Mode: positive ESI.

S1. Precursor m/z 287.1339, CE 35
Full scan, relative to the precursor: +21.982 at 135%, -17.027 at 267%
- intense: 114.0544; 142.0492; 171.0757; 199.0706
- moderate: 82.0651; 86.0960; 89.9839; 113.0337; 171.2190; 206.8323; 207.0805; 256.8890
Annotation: Best ion formula, uncertain: C11H19N4O5+. Class: Carboxylic acids and derivatives. RT = 7.3 min.
Annotated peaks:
  82.0651 C5H8N+
  86.0960 C5H12N+
  113.0337 C4H5N2O2+
  114.0544 C5H8NO2+
  142.0492 C6H8NO3+
  171.0757 C7H11N2O3+
  199.0706 C8H11N2O4+ (loss of C3H8N2O)

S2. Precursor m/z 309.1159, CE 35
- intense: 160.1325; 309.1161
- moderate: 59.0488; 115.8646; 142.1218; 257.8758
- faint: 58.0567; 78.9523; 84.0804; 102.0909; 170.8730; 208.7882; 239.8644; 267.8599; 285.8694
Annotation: Best ion formula, uncertain: C11H18N4NaO5+. Another ion of the same compound would help confirm this. The spectrum may be mixed. RT = 7.3 min.
Annotated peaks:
  59.0488 C3H7O+
  84.0804 C5H10N+
  102.0909 C5H12NO+
  142.1218 C8H16NO+
  160.1325 C8H18NO2+
  309.1161 C11H18N4NaO5+ precursor

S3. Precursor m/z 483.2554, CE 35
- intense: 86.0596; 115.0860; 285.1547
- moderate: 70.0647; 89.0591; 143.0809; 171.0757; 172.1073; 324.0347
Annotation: Unknown. The spectrum may be mixed. RT = 7.5 min

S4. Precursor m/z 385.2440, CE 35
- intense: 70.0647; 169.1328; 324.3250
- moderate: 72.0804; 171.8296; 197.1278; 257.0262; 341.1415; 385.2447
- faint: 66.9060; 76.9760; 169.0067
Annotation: Best ion formula, uncertain: C18H33N4O5+. RT = 7.5 min.
Annotated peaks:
  70.0647 C4H8N+
  72.0804 C4H10N+
  169.1328 C9H17N2O+
  197.1278 C10H17N2O2+
  385.2447 C18H33N4O5+ precursor

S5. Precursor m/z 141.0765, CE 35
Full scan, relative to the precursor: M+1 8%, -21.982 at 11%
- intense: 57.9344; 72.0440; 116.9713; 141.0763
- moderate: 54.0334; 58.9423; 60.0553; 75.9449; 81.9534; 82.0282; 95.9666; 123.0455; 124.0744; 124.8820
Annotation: Best ion formula, uncertain: C5H9N4O+. RT = 7.3 min

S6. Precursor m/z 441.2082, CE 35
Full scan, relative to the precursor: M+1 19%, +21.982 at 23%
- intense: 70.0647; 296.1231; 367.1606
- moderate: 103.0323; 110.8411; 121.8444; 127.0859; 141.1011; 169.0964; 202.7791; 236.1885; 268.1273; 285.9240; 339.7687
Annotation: Unknown. RT = 7.4 min

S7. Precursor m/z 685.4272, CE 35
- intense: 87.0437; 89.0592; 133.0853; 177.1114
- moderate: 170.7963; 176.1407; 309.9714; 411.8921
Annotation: Not annotated. RT = 7.4 min

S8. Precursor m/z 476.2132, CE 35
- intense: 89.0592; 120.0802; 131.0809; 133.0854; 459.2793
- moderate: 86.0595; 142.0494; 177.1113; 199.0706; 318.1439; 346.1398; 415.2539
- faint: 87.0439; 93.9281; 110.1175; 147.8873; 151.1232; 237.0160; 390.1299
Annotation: Best ion formula, uncertain: C22H30N5O7+. The spectrum may be mixed. RT = 7.4 min.
Annotated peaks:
  86.0595 C4H8NO+
  87.0439 C4H7O2+
  89.0592 C4H9O2+
  120.0802 C8H10N+
  131.0809 C5H11N2O2+
  133.0854 C6H13O3+
  142.0494 C6H8NO3+
  177.1113 C8H17O4+
  199.0706 C8H11N2O4+
  318.1439 C16H20N3O4+

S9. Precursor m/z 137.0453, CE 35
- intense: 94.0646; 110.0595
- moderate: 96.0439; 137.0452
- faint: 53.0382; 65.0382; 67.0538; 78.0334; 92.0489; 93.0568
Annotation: C5H5N4O+; most likely C5H4N4O as [M+H]+. No structure assigned. The spectrum may be mixed. RT = 7.3 min

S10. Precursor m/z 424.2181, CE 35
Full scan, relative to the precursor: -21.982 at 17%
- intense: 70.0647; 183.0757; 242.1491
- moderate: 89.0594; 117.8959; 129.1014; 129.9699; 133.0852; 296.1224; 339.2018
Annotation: No annotation. RT = 7.4 min

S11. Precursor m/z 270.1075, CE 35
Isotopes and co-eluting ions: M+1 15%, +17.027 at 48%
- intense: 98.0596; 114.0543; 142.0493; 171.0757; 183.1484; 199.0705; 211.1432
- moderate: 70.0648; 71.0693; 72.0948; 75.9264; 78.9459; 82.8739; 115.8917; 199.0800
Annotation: Best ion formula, uncertain: C11H16N3O5+. RT = 7.3 min.
Annotated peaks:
  70.0648 C4H8N+
  98.0596 C5H8NO+
  114.0543 C5H8NO2+
  142.0493 C6H8NO3+
  171.0757 C7H11N2O3+ (loss of C4H5NO2)
  199.0705 C8H11N2O4+ (loss of C3H5NO)

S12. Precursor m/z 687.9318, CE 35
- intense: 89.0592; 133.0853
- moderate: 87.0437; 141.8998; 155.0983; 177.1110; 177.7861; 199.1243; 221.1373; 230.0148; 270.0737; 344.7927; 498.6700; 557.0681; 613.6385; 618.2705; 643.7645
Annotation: Unknown. The spectrum may be mixed. RT = 7.5 min

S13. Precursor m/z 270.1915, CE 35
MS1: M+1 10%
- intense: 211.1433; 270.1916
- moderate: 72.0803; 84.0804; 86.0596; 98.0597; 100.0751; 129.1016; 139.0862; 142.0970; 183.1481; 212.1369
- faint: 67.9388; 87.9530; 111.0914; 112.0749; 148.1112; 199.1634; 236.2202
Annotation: C12H24N5O2+; most likely C12H23N5O2 as [M+H]+. No structure assigned. Class: Carboxylic acids and derivatives. RT = 7.5 min.
Annotated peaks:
  72.0803 C4H10N+
  84.0804 C5H10N+
  86.0596 C4H8NO+
  98.0597 C5H8NO+
  100.0751 C5H10NO+
  111.0914 C6H11N2+
  112.0749 C6H10NO+
  129.1016 C6H13N2O+
  139.0862 C7H11N2O+
  142.0970 C6H12N3O+
  148.1112 C10H14N+
  183.1481 C10H19N2O+ (loss of C2H5N3O)
  211.1433 C11H19N2O2+ (loss of CH5N3)
  270.1916 C12H24N5O2+ precursor

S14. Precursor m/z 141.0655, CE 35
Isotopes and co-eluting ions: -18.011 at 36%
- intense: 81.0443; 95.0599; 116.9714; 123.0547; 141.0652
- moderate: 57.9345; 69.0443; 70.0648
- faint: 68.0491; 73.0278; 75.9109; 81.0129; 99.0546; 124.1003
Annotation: Tentatively imidazole propionate, O=C(O)CCc1c[nH]cn1 (C6H8N2O2, [M+H]+). Class: Azoles. RT = 7.5 min.
Annotated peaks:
  68.0491 C4H6N+ (loss of C2H3NO2)
  69.0443 C3H5N2+ (loss of C3H4O2)
  70.0648 C4H8N+ (loss of C2HNO2)
  73.0278 C3H5O2+ (loss of C3H4N2)
  81.0443 C4H5N2+ (loss of C2H4O2)
  95.0599 C5H7N2+ (loss of CH2O2)
  99.0546 C4H7N2O+ (loss of C2H2O)
  123.0547 C6H7N2O+ (loss of H2O)
  141.0652 C6H9N2O2+ precursor
Candidates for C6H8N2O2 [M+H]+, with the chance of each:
  0.50 imidazole propionate, O=C(O)CCc1c[nH]cn1
  0.05 2-(1,2-dihydropyrazin-2-yl)acetic acid, O=C(O)CC1C=NC=CN1
  0.45 other

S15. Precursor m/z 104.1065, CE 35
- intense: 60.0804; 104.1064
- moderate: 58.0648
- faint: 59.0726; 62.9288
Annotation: Tentatively Choline, C[N+](C)(C)CCO (C5H14NO, [M]+). Class: Organonitrogen compounds. RT = 7.4 min.
Annotated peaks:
  58.0648 C3H8N+ (loss of C2H6O)
  60.0804 C3H10N+ (loss of C2H4O)
  104.1064 C5H14NO+ precursor
Candidates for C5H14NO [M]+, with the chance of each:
  0.58 Choline, C[N+](C)(C)CCO
  0.42 other

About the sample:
Organism or sample type: Homo sapiens
Acquired on: Obitrap ID-X Tribrid
Decomposition stage: Fresh
Clinical group: deceased body donor
Method: HILIC, positive ESI, metabolomics
Material: tibial bone
Time: 2-10 days (fresh, pre-placement)
Data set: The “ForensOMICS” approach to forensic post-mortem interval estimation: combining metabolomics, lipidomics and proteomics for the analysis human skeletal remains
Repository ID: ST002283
